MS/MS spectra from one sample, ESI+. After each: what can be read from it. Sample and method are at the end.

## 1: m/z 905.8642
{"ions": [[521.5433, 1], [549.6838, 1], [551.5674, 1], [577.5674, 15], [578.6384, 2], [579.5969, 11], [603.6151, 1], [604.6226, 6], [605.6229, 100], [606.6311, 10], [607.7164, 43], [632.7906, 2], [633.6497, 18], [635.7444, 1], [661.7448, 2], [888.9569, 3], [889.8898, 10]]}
Ion formula probably C57H113N2O5+. This scan alone may not settle the call. Retention time: 4382 s.

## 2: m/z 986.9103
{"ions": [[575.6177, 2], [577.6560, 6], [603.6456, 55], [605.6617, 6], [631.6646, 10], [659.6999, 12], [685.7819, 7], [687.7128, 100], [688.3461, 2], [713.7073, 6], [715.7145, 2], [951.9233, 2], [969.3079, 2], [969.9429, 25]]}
The ion is C63H120NO6+. This scan alone may not settle the call. Retention time: 4382 s.

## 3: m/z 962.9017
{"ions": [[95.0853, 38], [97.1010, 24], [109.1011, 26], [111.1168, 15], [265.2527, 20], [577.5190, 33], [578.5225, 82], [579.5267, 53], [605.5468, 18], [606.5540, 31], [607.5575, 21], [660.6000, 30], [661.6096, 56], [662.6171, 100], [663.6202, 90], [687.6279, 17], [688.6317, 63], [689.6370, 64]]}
Ion formula probably C61H118NO6+. The selected precursor is its M+2 isotope peak. Retention time: 4383 s.

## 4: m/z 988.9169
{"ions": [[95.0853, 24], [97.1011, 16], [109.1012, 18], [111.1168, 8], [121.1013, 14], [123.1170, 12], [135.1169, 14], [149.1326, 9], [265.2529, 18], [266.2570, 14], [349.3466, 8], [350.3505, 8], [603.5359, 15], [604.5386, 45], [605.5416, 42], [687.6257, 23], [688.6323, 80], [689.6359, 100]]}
Ion formula probably C63H120NO6+. The selected precursor is its M+2 isotope peak. Retention time: 4385 s.

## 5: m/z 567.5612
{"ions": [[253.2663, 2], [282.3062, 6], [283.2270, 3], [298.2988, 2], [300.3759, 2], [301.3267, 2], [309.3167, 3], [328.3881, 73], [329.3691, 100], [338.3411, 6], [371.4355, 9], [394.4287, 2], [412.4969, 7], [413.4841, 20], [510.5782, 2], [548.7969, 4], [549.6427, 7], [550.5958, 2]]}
Ion formula probably C39H71N2+. This scan alone may not settle the call. Retention time: 4387 s.

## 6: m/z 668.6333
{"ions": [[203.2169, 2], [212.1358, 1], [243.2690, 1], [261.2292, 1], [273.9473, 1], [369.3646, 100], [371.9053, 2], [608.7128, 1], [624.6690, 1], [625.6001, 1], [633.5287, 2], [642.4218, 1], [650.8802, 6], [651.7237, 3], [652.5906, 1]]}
The ion is C45H82NO2+. This scan alone may not settle the call. Much of the strong signal is not assigned to this ion. Retention time: 4389 s.

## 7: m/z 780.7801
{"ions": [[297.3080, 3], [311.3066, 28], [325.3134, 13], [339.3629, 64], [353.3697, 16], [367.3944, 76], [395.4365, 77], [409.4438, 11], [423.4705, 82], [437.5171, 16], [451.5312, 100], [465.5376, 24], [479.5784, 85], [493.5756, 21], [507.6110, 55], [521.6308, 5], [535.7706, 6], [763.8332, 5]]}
Ion formula probably C50H102NO4+. This scan alone may not settle the call. Retention time: 4390 s.

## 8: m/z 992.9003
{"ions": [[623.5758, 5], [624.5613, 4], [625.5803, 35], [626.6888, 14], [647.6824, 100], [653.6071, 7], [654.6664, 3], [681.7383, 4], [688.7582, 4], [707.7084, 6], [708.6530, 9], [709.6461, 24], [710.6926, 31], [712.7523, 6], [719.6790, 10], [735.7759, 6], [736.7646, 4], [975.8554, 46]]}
Ion formula probably C65H118NO5+. This scan alone may not settle the call. Retention time: 4392 s.

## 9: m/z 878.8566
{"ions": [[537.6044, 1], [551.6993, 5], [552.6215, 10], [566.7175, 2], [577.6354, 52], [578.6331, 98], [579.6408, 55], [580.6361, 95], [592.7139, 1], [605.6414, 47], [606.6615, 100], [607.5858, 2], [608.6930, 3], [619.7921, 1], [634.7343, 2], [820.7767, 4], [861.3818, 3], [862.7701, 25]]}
Ion formula probably C56H112NO5+. This scan alone may not settle the call. Retention time: 4396 s.

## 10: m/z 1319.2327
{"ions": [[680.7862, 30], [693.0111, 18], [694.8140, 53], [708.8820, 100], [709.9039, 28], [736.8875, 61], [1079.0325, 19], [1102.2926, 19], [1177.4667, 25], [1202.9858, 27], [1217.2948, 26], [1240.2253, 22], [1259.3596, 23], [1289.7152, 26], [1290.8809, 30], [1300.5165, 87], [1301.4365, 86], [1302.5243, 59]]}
Ion formula probably C90H160NO4+. This ion alone may not settle the call. Much of the strong signal is not assigned to this ion. Retention time: 4397 s.

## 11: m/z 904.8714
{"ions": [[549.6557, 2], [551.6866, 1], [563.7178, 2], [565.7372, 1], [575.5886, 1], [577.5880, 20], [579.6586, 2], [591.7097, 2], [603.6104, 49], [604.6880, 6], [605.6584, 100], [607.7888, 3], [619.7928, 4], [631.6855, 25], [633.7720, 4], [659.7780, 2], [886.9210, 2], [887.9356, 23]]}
Ion formula probably C58H114NO5+. This scan alone may not settle the call. Retention time: 4398 s.

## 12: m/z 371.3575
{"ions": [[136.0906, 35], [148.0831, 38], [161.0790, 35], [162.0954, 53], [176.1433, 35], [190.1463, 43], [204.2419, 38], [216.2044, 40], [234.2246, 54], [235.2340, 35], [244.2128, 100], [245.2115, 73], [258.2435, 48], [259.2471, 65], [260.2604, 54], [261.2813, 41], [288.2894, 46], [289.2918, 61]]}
Unknown. Retention time: 4398 s.

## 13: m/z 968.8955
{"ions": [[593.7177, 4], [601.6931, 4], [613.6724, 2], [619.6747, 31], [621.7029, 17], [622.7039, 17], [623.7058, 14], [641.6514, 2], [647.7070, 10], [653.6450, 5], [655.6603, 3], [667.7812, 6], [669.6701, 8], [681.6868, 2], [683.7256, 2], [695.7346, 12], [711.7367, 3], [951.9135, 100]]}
Ion formula probably C63H118NO5+. This scan alone may not settle the call. Retention time: 4401 s.

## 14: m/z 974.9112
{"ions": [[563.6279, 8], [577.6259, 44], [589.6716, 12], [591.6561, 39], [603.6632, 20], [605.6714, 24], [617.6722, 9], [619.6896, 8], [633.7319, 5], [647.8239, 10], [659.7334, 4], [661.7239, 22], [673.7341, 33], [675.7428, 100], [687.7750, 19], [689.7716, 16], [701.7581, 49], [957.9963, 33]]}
Ion formula probably C62H120NO6+. Retention time: 4402 s.

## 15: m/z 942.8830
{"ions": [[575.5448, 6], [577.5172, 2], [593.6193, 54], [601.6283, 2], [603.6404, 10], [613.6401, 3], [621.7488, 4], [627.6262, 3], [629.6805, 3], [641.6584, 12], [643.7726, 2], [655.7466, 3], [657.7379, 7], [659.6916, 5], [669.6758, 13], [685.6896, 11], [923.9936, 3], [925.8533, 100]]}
Ion formula probably C61H116NO5+. This scan alone may not settle the call. Retention time: 4402 s.

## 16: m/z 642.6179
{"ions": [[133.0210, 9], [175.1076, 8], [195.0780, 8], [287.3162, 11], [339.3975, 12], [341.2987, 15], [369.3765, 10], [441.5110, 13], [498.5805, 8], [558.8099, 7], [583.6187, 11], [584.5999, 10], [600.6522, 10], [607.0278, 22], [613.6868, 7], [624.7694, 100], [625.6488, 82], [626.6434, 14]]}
Peaks explained: 583.6187 C42H79+, 339.3975 C24H51+. Ion formula probably C43H80NO2+. Retention time: 4404 s.

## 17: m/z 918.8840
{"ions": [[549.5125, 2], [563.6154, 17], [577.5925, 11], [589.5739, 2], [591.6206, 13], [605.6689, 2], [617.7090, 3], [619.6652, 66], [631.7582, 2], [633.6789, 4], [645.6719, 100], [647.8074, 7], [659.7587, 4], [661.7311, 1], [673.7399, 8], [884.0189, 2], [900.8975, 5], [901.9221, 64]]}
Ion formula probably C59H116NO5+. This scan alone may not settle the call. Retention time: 4406 s.

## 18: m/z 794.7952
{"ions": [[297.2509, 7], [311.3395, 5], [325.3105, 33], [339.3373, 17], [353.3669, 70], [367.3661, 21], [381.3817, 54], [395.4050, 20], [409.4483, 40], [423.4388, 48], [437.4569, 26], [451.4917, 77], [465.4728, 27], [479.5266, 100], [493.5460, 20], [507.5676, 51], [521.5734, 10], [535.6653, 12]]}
Ion formula probably C51H104NO4+. Retention time: 4408 s.

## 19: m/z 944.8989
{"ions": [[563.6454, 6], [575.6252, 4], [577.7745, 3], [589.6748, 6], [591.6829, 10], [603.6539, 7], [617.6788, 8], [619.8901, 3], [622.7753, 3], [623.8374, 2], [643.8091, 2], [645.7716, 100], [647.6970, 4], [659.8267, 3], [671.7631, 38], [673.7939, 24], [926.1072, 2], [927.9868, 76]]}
Ion formula probably C61H118NO5+. This scan alone may not settle the call. Retention time: 4410 s.

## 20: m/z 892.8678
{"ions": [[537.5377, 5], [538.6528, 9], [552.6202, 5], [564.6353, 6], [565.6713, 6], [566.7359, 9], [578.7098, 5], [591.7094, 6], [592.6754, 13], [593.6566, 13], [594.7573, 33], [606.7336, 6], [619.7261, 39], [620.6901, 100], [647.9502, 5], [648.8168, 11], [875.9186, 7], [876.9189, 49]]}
Ion formula probably C57H114NO5+. This scan alone may not settle the call. Retention time: 4411 s.

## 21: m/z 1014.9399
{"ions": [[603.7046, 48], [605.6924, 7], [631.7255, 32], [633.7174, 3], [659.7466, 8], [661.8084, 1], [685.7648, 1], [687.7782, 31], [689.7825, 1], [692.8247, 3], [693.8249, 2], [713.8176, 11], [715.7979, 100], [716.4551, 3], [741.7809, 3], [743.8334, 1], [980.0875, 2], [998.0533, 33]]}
Ion formula probably C65H124NO6+. This scan alone may not settle the call. Retention time: 4414 s.

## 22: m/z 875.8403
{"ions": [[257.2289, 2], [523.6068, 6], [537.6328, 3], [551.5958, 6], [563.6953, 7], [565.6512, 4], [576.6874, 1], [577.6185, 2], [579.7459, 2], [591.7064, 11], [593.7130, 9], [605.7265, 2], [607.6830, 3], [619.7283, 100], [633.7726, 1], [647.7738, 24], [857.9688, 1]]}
The ion is C57H111O5+. This scan alone may not settle the call. Retention time: 4416 s.

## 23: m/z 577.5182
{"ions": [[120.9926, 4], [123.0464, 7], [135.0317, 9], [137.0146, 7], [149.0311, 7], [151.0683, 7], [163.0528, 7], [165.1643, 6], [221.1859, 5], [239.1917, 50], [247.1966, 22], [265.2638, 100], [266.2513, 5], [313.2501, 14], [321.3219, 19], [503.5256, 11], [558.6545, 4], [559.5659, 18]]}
The ion is C37H69O4+. This scan alone may not settle the call. Much of the strong signal is not assigned to this ion. Retention time: 4417 s.

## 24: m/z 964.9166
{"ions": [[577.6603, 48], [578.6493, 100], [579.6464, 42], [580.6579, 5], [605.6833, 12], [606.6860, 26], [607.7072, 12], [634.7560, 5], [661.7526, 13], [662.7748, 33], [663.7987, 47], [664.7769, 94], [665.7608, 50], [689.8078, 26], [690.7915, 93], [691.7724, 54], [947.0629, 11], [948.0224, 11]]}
Ion formula probably C61H120NO6+. The selected precursor is its M+2 isotope peak. Retention time: 4419 s.

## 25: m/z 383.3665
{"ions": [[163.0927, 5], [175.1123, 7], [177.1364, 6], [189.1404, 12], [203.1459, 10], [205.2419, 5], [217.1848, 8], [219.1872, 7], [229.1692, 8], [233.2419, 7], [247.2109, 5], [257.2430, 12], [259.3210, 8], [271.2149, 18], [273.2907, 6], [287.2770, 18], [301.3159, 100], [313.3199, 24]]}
The ion is C28H47+. This scan alone may not settle the call. Much of the strong signal is not assigned to this ion. Retention time: 4421 s.

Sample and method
Sample origin: Homo sapiens
MS platform: LTQ Orbitrap Velos
Study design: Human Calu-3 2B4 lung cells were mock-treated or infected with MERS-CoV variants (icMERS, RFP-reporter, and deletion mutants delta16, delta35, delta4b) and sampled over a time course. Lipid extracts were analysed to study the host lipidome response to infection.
Sample metadata: material: Calu-3 2B4 cells; time: 12 hours; method: lipidomics, positive mode; treatment: icMERS-CoV infection
Study: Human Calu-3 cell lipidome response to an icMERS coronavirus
